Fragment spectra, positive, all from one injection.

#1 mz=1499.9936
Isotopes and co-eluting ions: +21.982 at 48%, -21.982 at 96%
strong (>30%): 274.9686 [C3H10NaO9P2+]
medium (5-30%): 81.0698 [C6H9+] 95.0855 [C7H11+] 109.1012 [C8H13+] 134.9022 176.9935 256.9583 [C3H8NaO8P2+] 300.0945 304.1927 599.4948 601.5173 618.4571 625.5148 873.4803 875.4769 899.4689 901.4913 1478.8998
Call: Ion formula probably C83H146NaO17P2+. It comes off at 9.4 min. Energy setting: 30.

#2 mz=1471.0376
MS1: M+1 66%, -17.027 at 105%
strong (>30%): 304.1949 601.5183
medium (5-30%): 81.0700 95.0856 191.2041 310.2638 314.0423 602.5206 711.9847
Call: Ion formula probably C81H150NO17P2+. Much of the strong signal is not assigned to this ion. It comes off at 9.5 min. Energy setting: 30.

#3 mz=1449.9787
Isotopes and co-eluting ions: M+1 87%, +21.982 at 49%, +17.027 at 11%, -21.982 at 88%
strong (>30%): 274.9693 [C3H10NaO9P2+] 575.5017 849.4603 875.4750
medium (5-30%): 81.0699 [C6H9+] 95.0855 [C7H11+] 135.1168 [C10H15+] 176.9926 [C3H7NaO5P+] 256.9563 304.1961 440.0010 573.4898 599.5065 601.5161 712.2148 962.9775 1004.9760 1005.2270 1449.9664 [C79H144NaO17P2+ (precursor)]
Call: Ion formula probably C79H144NaO17P2+. It comes off at 9.5 min. Energy setting: 30.

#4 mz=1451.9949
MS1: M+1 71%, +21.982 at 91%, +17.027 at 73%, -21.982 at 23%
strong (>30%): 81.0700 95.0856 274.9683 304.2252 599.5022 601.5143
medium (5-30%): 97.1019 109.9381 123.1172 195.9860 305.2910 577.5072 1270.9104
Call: Composition C81H145O17P2+; not identified further. Another ion of the same compound would help confirm this. It comes off at 9.5 min. Energy setting: 30.

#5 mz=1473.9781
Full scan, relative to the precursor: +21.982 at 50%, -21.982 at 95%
strong (>30%): 274.9691 [C3H10NaO9P2+] 599.5032 601.5192 873.4634 875.4819
medium (5-30%): 81.0700 [C6H9+] 93.0700 [C7H9+] 95.0855 [C7H11+] 176.9922 [C3H7NaO5P+] 256.9585 [C3H8NaO8P2+] 304.2003
weak (<5%): 79.0542 107.0857 109.1009 [C8H13+] 195.0037 [C3H9NaO6P+] 386.0896 600.5115 1290.1476
Call: Likely the lipid CL 72:7 (C81H144O17P2, [M+Na]+). It comes off at 9.4 min. Energy setting: 30.

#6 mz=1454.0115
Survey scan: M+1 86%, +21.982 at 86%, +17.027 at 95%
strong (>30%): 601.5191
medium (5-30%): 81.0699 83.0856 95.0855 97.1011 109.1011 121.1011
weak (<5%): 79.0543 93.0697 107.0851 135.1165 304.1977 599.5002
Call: Composition C81H147O17P2+; not identified further. Much of the strong signal is not assigned to this ion. It comes off at 9.5 min. Energy setting: 30.

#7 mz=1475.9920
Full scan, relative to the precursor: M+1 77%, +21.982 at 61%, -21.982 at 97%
strong (>30%): 274.9693 [C3H10NaO9P2+] 601.5173 875.4809
medium (5-30%): 81.0699 [C6H9+] 83.0855 [C6H11+] 93.0701 [C7H9+] 95.0855 [C7H11+] 109.1011 [C8H13+] 176.9927 [C3H7NaO5P+] 256.9588 [C3H8NaO8P2+] 304.1895 304.2303 712.2301 1475.9784 [C81H146NaO17P2+ (precursor)]
weak (<5%): 93.0769 107.0852 [C8H11+] 123.1169 [C9H15+] 145.9924 195.0034 [C3H9NaO6P+] 264.1811 580.8898 795.4782
Call: A weak lead: CL 72:6, C81H146O17P2, [M+Na]+. It comes off at 9.5 min. Energy setting: 30.

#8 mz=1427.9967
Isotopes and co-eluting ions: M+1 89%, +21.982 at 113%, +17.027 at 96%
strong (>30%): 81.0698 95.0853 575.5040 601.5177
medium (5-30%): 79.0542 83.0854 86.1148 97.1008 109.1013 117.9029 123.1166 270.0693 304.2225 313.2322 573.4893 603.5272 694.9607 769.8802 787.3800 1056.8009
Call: Composition C79H145O17P2+; not identified further. Much of the strong signal is not assigned to this ion. It comes off at 9.5 min. Energy setting: 30.

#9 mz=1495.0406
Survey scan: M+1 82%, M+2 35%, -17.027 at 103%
strong (>30%): 304.2083 625.5135
medium (5-30%): 81.0698 [C6H9+] 278.9393 [C3H4O13P+] 536.9310 601.5171 1220.6276 1375.7017
Call: A weak lead: CL 74:8, C83H146O17P2, [M+NH4]+. A better scan would help confirm this. It comes off at 9.4 min. Energy setting: 30.

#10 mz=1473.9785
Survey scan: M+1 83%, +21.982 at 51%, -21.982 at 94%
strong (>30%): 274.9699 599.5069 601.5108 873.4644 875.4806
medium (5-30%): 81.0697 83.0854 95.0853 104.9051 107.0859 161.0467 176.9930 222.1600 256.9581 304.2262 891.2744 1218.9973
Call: Likely the lipid CL 72:7 (C81H144O17P2, [M+Na]+). It comes off at 9.4 min. Energy setting: 30.

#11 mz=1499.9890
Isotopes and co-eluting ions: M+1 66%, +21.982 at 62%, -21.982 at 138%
strong (>30%): 81.0699 [C6H9+] 95.0853 [C7H11+] 198.9749 274.9690 [C3H10NaO9P2+] 601.5170 899.4766 1499.9921 [C83H146NaO17P2+ (precursor)]
medium (5-30%): 73.9968 87.0229 176.9922 [C3H7NaO5P+] 178.9925 256.9601 278.9392 [C3H4O13P+] 296.9512 304.1875 304.2271 625.5189 841.3367 875.4805 898.4576 1018.9117
Call: Ion formula probably C83H146NaO17P2+. Another ion of the same compound would help confirm this. It comes off at 9.5 min. Energy setting: 30.

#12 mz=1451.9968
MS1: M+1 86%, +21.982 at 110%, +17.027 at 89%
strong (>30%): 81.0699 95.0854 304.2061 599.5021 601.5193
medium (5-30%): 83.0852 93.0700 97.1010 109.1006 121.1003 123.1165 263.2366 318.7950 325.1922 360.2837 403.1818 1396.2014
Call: Composition C81H145O17P2+; not identified further. Another ion of the same compound would help confirm this. Much of the strong signal is not assigned to this ion. It comes off at 9.4 min. Energy setting: 30.

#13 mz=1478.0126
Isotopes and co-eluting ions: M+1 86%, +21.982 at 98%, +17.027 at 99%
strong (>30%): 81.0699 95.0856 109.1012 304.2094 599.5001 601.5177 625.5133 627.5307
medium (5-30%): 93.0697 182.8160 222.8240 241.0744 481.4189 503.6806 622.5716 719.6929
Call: Ion formula probably C83H147O17P2+. A better scan would help confirm this. Much of the strong signal is not assigned to this ion. It comes off at 9.4 min. Energy setting: 30.

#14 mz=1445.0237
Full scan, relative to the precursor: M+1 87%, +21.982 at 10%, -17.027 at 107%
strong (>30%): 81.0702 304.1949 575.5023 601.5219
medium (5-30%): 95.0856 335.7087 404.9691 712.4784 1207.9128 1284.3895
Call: Ion formula probably C79H148NO17P2+. Much of the strong signal is not assigned to this ion. It comes off at 9.5 min. Energy setting: 30.

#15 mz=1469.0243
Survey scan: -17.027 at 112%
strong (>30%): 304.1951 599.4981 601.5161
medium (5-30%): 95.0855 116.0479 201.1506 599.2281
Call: Ion formula probably C81H148NO17P2+. Much of the strong signal is not assigned to this ion. It comes off at 9.4 min. Energy setting: 30.

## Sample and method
Source: Homo sapiens
Mass spectrometer: Thermo Q Exactive HF hybrid Orbitrap
Genotype: HADHA mutant
Treatment: fatty acid supplementation
Mass range: highmz
Method: reversed phase C18, positive mode
Material: iPSC-derived cardiomyocytes
Time: 6 days
Data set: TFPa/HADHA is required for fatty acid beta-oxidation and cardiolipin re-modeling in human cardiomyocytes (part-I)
